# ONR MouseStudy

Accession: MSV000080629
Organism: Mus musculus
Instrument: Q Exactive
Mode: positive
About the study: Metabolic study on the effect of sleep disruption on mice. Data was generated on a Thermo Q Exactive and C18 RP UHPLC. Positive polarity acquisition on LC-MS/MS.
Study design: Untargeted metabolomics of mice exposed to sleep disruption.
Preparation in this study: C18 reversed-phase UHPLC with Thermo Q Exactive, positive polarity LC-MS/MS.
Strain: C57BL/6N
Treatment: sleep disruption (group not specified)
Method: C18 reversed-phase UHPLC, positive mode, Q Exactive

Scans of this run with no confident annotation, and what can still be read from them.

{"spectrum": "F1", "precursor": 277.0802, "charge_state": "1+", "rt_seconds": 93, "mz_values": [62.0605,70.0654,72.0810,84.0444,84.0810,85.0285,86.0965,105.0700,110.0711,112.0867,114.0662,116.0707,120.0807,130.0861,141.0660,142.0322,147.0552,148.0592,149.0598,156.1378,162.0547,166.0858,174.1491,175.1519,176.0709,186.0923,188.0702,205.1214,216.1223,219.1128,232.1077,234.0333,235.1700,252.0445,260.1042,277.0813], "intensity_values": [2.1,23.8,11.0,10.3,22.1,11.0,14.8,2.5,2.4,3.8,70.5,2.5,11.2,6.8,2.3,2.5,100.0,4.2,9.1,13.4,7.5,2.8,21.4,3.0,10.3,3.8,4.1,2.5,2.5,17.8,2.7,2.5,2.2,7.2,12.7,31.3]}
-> Fragments with one fitting formula: 120.0807 C8H10N+, 86.0965 C5H12N+, 85.0285 C4H5O2+, 84.0810 C5H10N+, 84.0444 C4H6NO+, 72.0810 C4H10N+, 70.0654 C4H8N+. Possible markers: 84.0810 (lysine or pipecolate immonium), 70.0654 (proline immonium).

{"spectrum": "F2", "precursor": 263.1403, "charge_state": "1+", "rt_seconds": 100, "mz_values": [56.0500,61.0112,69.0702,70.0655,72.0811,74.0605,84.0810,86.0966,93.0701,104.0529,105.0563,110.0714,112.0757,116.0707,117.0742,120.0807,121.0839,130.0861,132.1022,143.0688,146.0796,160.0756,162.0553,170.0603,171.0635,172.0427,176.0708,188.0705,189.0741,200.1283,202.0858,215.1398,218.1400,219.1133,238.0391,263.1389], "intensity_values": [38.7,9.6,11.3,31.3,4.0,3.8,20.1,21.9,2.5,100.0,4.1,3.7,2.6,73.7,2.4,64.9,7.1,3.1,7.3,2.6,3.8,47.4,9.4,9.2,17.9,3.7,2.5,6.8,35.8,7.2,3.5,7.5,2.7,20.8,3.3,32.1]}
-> C11H23N2O3S+; most likely C11H22N2O3S as [M+H]+. No structure assigned. Class: Carboxylic acids and derivatives.
Chance of each structure for C11H22N2O3S [M+H]+: methionylisoleucine, CCC(C)C(NC(=O)C(N)CCSC)C(=O)O: 18% | Met-Leu, CSCCC(N)C(=O)NC(CC(C)C)C(=O)O: 6% | other: 76%
Peak assignments: 215.1398 C10H19N2O3+ loss of CH4S | 200.1283 C10H18NO3+ loss of CH5NS | 132.1022 C6H14NO2+ | 120.0807 C8H10N+ | 116.0707 C5H10NO2+ | 104.0529 C4H10NS+ | 86.0966 C5H12N+ | 84.0810 C5H10N+ | 70.0655 C4H8N+ | 69.0702 C5H9+ | 61.0112 C2H5S+ | 56.0500 C3H6N+

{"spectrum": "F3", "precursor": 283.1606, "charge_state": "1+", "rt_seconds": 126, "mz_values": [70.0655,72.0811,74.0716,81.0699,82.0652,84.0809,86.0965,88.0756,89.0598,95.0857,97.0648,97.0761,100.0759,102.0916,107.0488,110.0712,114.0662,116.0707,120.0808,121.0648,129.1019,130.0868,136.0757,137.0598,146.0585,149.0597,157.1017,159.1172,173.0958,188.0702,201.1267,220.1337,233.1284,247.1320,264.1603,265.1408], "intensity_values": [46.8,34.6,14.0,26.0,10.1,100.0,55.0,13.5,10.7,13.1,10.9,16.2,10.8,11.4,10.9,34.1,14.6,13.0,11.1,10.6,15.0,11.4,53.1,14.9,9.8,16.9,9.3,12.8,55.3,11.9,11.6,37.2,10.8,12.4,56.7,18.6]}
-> Fragments with one fitting formula: 120.0808 C8H10N+, 116.0707 C5H10NO2+, 97.0761 C5H9N2+, 88.0756 C4H10NO+, 86.0965 C5H12N+, 84.0809 C5H10N+, 82.0652 C5H8N+, 81.0699 C6H9+, 74.0716 C2H8N3+, 72.0811 C4H10N+, 70.0655 C4H8N+. Possible markers: 86.0965 (leucine or isoleucine immonium), 84.0809 (lysine or pipecolate immonium), 70.0655 (proline immonium).

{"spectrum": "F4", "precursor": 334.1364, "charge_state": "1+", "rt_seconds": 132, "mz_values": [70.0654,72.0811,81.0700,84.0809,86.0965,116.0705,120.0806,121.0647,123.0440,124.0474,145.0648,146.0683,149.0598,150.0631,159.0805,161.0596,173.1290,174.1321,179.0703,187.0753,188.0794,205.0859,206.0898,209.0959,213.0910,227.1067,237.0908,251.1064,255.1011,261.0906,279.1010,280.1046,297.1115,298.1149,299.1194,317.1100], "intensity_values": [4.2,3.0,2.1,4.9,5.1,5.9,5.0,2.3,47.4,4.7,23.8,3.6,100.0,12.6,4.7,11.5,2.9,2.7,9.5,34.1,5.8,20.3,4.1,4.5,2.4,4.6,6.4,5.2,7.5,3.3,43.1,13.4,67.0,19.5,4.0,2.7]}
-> Probably not a sample metabolite as such: calcium adduct ion, CaC13H28NO4S+.

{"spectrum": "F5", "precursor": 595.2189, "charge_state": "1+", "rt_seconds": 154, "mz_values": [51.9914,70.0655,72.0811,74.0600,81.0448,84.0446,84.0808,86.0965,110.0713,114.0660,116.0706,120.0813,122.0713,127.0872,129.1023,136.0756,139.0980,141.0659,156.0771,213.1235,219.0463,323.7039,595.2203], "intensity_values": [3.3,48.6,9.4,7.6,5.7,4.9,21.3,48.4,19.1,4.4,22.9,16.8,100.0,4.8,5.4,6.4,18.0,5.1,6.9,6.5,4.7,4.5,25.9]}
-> Fragments with one fitting formula: 120.0813 C8H10N+, 116.0706 C5H10NO2+, 86.0965 C5H12N+, 84.0808 C5H10N+, 81.0448 C4H5N2+, 74.0600 C3H8NO+, 72.0811 C4H10N+, 70.0655 C4H8N+. Possible markers: 120.0813 (phenylalanine immonium), 86.0965 (leucine or isoleucine immonium), 84.0808 (lysine or pipecolate immonium).

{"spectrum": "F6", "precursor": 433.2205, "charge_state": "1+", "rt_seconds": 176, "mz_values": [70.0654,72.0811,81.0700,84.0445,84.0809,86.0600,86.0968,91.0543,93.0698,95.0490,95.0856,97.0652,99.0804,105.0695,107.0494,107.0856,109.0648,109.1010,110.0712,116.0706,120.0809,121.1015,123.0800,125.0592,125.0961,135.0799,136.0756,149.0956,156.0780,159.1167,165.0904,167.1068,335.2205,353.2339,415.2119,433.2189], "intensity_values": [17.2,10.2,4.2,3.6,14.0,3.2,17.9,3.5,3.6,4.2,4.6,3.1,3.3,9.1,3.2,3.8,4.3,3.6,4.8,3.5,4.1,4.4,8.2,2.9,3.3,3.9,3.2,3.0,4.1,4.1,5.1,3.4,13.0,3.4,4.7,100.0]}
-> Losses from the precursor: H2O to 415.2119. Fragments with one fitting formula: 159.1167 C12H15+, 121.1015 C9H13+, 120.0809 C8H10N+, 116.0706 C5H10NO2+, 109.1010 C8H13+, 107.0856 C8H11+, 105.0695 C8H9+, 95.0856 C7H11+, 93.0698 C7H9+, 91.0543 C7H7+, 86.0968 C5H12N+, 86.0600 C4H8NO+, 84.0809 C5H10N+, 84.0445 C4H6NO+, 81.0700 C6H9+, 72.0811 C4H10N+, 70.0654 C4H8N+. Possible markers: 120.0809 (phenylalanine immonium), 91.0543 (benzyl or tropylium), 86.0968 (leucine or isoleucine immonium).

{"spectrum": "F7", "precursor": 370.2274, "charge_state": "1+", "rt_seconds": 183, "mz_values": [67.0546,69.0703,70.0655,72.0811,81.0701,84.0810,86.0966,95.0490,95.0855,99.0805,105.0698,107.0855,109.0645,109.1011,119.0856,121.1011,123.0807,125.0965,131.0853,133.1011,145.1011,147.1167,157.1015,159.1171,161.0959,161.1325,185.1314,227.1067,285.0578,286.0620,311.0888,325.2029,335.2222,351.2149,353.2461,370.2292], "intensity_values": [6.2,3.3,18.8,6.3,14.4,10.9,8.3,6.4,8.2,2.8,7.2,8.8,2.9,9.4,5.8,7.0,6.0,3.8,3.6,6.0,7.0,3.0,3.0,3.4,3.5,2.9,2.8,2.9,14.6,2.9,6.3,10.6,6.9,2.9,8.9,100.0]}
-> Fragments with one fitting formula: 161.1325 C12H17+, 159.1171 C12H15+, 157.1015 C12H13+, 147.1167 C11H15+, 145.1011 C11H13+, 133.1011 C10H13+, 131.0853 C10H11+, 121.1011 C9H13+, 119.0856 C9H11+, 109.1011 C8H13+, 107.0855 C8H11+, 105.0698 C8H9+, 95.0855 C7H11+, 86.0966 C5H12N+, 84.0810 C5H10N+, 81.0701 C6H9+, 72.0811 C4H10N+, 70.0655 C4H8N+, 69.0703 C5H9+, 67.0546 C5H7+. Possible markers: 86.0966 (leucine or isoleucine immonium), 84.0810 (lysine or pipecolate immonium), 70.0655 (proline immonium).

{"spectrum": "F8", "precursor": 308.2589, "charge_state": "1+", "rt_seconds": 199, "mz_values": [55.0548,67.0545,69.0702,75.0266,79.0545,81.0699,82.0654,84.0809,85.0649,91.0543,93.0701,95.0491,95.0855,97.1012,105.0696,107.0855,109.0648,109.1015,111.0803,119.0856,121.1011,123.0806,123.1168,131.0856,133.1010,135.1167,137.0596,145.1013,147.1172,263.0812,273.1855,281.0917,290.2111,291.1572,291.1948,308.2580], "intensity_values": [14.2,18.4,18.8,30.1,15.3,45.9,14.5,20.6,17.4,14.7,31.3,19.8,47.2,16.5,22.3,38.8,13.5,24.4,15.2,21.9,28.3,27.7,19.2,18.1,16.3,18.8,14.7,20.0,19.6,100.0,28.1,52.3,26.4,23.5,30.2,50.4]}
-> Ion formula C19H34NO2+; adduct and structure open.
Peak assignments: 308.2580 precursor | 147.1172 C11H15+ | 145.1013 C11H13+ | 137.0596 C8H9O2+ | 135.1167 C10H15+ | 133.1010 C10H13+ | 131.0856 C10H11+ | 123.1168 C9H15+ | 123.0806 C8H11O+ | 121.1011 C9H13+ | 119.0856 C9H11+ | 111.0803 C7H11O+ | 109.1015 C8H13+ | 109.0648 C7H9O+ | 107.0855 C8H11+ | 105.0696 C8H9+ | 97.1012 C7H13+ | 95.0855 C7H11+ | 95.0491 C6H7O+ | 93.0701 C7H9+ | 91.0543 C7H7+ | 85.0649 C5H9O+ | 81.0699 C6H9+ | 79.0545 C6H7+ | 69.0702 C5H9+ | 67.0545 C5H7+ | 55.0548 C4H7+

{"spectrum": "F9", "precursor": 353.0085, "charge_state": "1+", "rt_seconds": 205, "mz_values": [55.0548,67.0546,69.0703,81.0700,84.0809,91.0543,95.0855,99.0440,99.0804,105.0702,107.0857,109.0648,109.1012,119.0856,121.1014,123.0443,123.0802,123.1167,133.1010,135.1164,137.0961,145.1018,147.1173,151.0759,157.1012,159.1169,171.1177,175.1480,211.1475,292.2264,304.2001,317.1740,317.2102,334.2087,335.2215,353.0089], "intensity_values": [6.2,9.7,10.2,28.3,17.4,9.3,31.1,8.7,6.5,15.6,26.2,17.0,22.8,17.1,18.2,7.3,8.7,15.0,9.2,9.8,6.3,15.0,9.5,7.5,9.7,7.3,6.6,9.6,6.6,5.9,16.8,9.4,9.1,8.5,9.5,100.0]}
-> Fragments with one fitting formula: 147.1173 C11H15+, 145.1018 C11H13+, 135.1164 C10H15+, 133.1010 C10H13+, 123.1167 C9H15+, 121.1014 C9H13+, 119.0856 C9H11+, 109.1012 C8H13+, 107.0857 C8H11+, 105.0702 C8H9+, 95.0855 C7H11+, 91.0543 C7H7+, 84.0809 C5H10N+, 81.0700 C6H9+, 69.0703 C5H9+, 67.0546 C5H7+, 55.0548 C4H7+. Possible markers: 91.0543 (benzyl or tropylium), 84.0809 (lysine or pipecolate immonium).

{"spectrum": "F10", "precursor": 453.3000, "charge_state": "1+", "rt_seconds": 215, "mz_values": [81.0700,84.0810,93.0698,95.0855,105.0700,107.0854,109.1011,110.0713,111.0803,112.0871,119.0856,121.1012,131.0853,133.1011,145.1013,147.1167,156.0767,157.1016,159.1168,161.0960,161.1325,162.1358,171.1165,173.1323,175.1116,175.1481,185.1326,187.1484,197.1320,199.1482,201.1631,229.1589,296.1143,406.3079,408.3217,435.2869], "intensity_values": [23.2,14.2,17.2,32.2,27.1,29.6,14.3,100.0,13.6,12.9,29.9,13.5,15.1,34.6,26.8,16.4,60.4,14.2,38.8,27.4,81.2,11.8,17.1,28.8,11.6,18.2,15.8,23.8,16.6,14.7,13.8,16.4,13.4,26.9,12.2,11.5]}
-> Fragments with one fitting formula: 173.1323 C13H17+, 171.1165 C13H15+, 161.1325 C12H17+, 159.1168 C12H15+, 157.1016 C12H13+, 147.1167 C11H15+, 145.1013 C11H13+, 133.1011 C10H13+, 131.0853 C10H11+, 121.1012 C9H13+, 119.0856 C9H11+, 109.1011 C8H13+, 107.0854 C8H11+, 105.0700 C8H9+, 95.0855 C7H11+, 93.0698 C7H9+, 84.0810 C5H10N+, 81.0700 C6H9+.

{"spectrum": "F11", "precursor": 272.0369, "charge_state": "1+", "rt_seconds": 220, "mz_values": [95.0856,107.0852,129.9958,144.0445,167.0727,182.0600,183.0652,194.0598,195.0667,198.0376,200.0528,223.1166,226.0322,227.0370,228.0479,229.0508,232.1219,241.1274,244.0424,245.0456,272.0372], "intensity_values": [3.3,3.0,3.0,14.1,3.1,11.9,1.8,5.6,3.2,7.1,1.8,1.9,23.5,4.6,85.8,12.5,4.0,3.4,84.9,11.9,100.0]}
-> C14H10NO3S+; most likely C14H9NO3S as [M+H]+. No structure assigned.
Chance of each structure for C14H9NO3S [M+H]+: O=C(O)c1cc(-c2cccs2)nc2ccc(O)cc12 (in silico): 5% | 5-(6-hydroxyquinolin-2-yl)thiophene-2-carboxylic acid, O=C(O)c1ccc(-c2ccc3cc(O)ccc3n2)s1: 5% | other: 90%
Peak assignments: 272.0372 precursor | 244.0424 C13H10NO2S+ loss of CO | 228.0479 C13H10NOS+ loss of CO2 | 226.0322 C13H8NOS+ loss of CH2O2 | 198.0376 C12H8NS+ loss of C2H2O3 | 194.0598 C13H8NO+ loss of CH2O2S | 182.0600 C12H8NO+ loss of C2H2O2S | 144.0445 C9H6NO+

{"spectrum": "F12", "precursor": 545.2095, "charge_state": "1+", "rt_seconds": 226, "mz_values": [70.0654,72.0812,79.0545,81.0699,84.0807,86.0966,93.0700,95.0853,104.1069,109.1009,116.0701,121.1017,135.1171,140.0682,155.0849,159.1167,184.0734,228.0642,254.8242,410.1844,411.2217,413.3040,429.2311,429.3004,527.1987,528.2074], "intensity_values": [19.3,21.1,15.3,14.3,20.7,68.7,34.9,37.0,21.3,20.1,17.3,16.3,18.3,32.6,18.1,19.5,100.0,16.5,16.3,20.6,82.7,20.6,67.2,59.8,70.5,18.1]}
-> Losses from the precursor: H2O to 527.1987. Fragments with one fitting formula: 159.1167 C12H15+, 135.1171 C10H15+, 121.1017 C9H13+, 116.0701 C5H10NO2+, 109.1009 C8H13+, 104.1069 C5H14NO+, 95.0853 C7H11+, 93.0700 C7H9+, 86.0966 C5H12N+, 84.0807 C5H10N+, 81.0699 C6H9+, 79.0545 C6H7+, 72.0812 C4H10N+, 70.0654 C4H8N+. Possible markers: 104.1069 (choline), 84.0807 (lysine or pipecolate immonium), 70.0654 (proline immonium).

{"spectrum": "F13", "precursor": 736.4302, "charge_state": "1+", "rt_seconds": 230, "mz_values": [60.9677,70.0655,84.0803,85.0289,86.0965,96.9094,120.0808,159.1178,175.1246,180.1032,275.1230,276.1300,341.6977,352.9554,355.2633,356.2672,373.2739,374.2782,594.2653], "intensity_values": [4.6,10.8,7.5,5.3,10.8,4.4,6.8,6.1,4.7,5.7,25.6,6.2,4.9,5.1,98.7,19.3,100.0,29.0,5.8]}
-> Fragments with one fitting formula: 159.1178 C12H15+, 120.0808 C8H10N+, 86.0965 C5H12N+, 85.0289 C4H5O2+, 84.0803 C5H10N+, 70.0655 C4H8N+.

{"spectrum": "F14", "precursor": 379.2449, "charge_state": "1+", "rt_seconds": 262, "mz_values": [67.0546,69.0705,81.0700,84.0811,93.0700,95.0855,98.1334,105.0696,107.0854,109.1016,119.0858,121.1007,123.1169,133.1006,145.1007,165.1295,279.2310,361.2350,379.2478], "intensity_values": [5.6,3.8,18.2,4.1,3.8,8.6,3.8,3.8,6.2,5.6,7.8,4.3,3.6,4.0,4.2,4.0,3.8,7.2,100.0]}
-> Formula candidates: C17H35N2O7+ (86% of fragment height). Losses from the precursor: H2O to 361.2350. Fragments with one fitting formula: 145.1007 C11H13+, 123.1169 C9H15+, 121.1007 C9H13+, 119.0858 C9H11+, 109.1016 C8H13+, 107.0854 C8H11+, 105.0696 C8H9+, 95.0855 C7H11+, 93.0700 C7H9+, 84.0811 C5H10N+, 81.0700 C6H9+, 69.0705 C5H9+, 67.0546 C5H7+. Possible markers: 84.0811 (lysine or pipecolate immonium).

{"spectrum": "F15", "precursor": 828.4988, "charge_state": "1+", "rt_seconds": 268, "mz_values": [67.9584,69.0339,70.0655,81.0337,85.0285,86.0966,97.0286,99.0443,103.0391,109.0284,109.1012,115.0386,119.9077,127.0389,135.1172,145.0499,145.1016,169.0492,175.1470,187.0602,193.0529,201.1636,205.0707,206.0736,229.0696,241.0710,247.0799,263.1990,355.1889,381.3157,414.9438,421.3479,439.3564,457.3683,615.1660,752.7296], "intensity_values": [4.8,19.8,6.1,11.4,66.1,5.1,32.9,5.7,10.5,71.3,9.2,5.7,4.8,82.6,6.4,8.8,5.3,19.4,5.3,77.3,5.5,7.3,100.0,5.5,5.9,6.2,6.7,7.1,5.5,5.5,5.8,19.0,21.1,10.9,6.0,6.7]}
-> Fragments with one fitting formula: 145.1016 C11H13+, 135.1172 C10H15+, 115.0386 C5H7O3+, 109.1012 C8H13+, 103.0391 C4H7O3+, 86.0966 C5H12N+, 85.0285 C4H5O2+, 70.0655 C4H8N+.

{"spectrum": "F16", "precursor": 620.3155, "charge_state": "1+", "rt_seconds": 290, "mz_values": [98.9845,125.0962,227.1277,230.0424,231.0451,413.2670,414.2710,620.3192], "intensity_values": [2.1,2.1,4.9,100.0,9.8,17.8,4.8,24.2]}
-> Formula candidates: C29H51NO11P+ (97% of fragment height).
